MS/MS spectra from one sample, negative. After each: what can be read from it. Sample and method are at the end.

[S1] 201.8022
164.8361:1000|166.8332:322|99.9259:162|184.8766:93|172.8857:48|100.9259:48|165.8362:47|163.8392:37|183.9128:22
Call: Reads as inorganic or metal-containing ion. CE 50.

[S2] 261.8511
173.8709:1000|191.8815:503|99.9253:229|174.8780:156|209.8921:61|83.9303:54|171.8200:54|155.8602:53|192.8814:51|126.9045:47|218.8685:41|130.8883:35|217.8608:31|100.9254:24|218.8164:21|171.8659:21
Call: Reads as inorganic or metal-containing ion. CE 20.

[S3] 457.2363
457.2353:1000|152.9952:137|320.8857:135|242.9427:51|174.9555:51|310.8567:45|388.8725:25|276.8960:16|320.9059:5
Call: A weak lead: LPA 20:4, C23H39O7P, [M-H]-. CE 10.

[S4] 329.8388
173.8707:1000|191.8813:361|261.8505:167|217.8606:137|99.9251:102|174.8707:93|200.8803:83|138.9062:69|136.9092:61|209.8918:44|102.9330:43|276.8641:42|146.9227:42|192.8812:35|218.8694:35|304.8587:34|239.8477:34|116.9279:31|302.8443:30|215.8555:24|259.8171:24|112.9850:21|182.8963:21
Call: Reads as inorganic or metal-containing ion. CE 25.

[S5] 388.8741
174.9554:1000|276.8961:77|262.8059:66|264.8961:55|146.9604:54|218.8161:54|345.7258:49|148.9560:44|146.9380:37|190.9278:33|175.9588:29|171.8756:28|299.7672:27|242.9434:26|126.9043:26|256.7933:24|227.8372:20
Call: Reads as inorganic or metal-containing ion. CE 25.

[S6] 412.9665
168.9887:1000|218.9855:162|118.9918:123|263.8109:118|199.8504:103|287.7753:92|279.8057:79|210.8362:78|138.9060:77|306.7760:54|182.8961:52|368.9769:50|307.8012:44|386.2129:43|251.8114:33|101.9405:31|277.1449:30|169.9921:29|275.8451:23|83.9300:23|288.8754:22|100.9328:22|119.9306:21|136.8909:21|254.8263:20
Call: Reads as inorganic or metal-containing ion. CE 30.

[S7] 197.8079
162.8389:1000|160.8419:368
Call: Reads as inorganic or metal-containing ion. CE 50.

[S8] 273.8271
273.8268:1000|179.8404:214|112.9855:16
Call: Reads as inorganic or metal-containing ion. This scan alone may not settle the call. CE 10.

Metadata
Source given for the study: Homo sapiens
Project: Recurrent unidentified spectra of human plasma (consensus spectra)
